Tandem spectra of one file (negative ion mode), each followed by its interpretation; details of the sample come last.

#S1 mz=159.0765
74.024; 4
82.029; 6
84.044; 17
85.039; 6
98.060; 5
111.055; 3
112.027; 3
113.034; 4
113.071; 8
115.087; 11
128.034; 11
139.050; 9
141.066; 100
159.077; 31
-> Neutral losses: H2O to 141.066, CH5N to 128.034, CO2 to 115.087, C2H5NO2 to 84.044. RT = 556 s CE 20.

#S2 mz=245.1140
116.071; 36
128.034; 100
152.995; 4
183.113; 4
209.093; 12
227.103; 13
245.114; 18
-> Ion formula probably C10H17N2O5-. This spectrum alone may not be enough to confirm it. RT = 582 s CE 20.

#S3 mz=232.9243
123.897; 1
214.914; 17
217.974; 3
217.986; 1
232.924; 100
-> Reads as inorganic or metal-containing ion. RT = 605 s CE 20.

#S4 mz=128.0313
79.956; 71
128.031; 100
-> Reads as inorganic or metal-containing ion. RT = 612 s CE 20.

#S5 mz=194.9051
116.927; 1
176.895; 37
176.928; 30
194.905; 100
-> Reads as inorganic or metal-containing ion. This scan alone may not settle the call. RT = 633 s CE 20.

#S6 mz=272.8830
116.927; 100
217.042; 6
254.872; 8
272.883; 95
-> Reads as inorganic or metal-containing ion. RT = 649 s CE 20.

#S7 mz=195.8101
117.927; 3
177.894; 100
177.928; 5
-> Reads as inorganic or metal-containing ion. RT = 651 s CE 20.

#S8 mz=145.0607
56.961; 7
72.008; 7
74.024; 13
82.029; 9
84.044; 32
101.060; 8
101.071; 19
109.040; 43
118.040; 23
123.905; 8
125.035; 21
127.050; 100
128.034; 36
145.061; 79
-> Neutral losses: NH3 to 128.034, H2O to 127.050, 2 H2O to 109.040, CO2 to 101.071. RT = 652 s CE 20.

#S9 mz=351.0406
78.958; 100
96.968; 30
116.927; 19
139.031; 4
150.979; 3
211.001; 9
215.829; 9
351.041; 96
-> Reads as inorganic or metal-containing ion. RT = 663 s CE 20.

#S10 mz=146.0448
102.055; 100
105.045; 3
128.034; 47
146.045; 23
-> Neutral losses: H2O to 128.034, CO2 to 102.055. RT = 668 s CE 20.

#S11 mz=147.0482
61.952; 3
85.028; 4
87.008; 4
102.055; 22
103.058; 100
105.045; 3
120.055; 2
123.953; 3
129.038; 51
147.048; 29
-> Neutral losses: H2O to 129.038, CO2 to 103.058. RT = 675 s CE 20.

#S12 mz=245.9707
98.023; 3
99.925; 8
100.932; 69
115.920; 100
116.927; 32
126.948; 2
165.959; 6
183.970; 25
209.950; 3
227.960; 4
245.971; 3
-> Reads as inorganic or metal-containing ion. RT = 680 s CE 20.

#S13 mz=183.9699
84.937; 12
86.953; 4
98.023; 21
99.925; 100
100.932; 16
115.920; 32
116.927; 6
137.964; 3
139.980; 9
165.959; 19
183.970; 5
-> Reads as inorganic or metal-containing ion. RT = 680 s CE 20.

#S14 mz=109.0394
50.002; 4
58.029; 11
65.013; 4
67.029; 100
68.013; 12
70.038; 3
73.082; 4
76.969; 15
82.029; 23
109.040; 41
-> Neutral losses: HCN to 82.029, C2H2O to 67.029. RT = 686 s CE 20.

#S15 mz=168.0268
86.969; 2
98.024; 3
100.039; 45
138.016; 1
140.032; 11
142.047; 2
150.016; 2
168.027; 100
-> Reads as salt cluster ion (C5H7NO4Na-). RT = 687 s CE 20.

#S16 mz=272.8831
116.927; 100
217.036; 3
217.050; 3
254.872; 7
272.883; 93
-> Reads as inorganic or metal-containing ion. RT = 690 s CE 20.

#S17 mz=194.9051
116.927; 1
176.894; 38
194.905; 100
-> Reads as inorganic or metal-containing ion. This scan alone may not settle the call. RT = 694 s CE 20.

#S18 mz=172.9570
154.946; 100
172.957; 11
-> Reads as inorganic or metal-containing ion. This scan alone may not settle the call. RT = 697 s CE 20.

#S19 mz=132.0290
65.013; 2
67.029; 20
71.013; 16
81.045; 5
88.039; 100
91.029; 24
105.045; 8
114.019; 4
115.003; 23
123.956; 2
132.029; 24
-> Neutral losses: NH3 to 115.003, CO2 to 88.039. RT = 711 s CE 20.

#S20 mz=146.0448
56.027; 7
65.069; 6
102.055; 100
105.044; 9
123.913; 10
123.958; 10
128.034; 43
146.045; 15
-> Neutral losses: H2O to 128.034, CO2 to 102.055. RT = 730 s CE 20.

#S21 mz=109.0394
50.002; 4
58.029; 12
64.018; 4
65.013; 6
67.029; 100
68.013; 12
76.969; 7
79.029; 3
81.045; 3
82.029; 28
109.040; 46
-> Neutral losses: HCN to 82.029, C2H2O to 67.029. RT = 731 s CE 20.

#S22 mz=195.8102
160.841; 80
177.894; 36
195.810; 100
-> Reads as inorganic or metal-containing ion. RT = 732 s CE 20.

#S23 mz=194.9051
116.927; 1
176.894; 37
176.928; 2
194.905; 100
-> Reads as inorganic or metal-containing ion. RT = 734 s CE 20.

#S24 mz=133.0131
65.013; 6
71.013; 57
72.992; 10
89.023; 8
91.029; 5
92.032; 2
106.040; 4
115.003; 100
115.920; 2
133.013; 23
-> Neutral losses: H2O to 115.003, C2H4O2 to 72.992. RT = 762 s CE 20.

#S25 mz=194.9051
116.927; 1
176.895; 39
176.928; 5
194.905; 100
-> Reads as inorganic or metal-containing ion. RT = 774 s CE 20.

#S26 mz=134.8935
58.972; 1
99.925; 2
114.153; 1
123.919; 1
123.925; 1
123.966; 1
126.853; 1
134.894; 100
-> Reads as inorganic or metal-containing ion. RT = 785 s CE 20.

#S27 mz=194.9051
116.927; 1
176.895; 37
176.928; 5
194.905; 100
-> Reads as inorganic or metal-containing ion. RT = 815 s CE 20.

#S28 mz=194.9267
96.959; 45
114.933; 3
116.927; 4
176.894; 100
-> Reads as inorganic or metal-containing ion. The spectrum may be mixed. RT = 831 s CE 20.

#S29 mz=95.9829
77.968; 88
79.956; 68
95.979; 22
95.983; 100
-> Reads as inorganic or metal-containing ion. RT = 834 s CE 20.

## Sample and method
Mass spectrometer: Q Exactive
Preparation in this study: Cells on glass fiber filters extracted with 40:40:20 methanol:acetonitrile:water with 0.01% formic acid, dried, reconstituted in water; HILIC (SeQuant ZIC-pHILIC) LC-MS on Q Exactive HF-X, polarity switching, 60-900 m/z.
Run type: pooled QC
Method: HILIC negative mode
Run details: chromatography: HILIC; SeQuant ZIC- pHILIC (150 x 2.1mm,5um); material: Bacterial cells
Study: Homarine catabolism: Ruegeria pomeroyi DSS-3 comparative metabolomics under homarine and glucose supported growth
Accession: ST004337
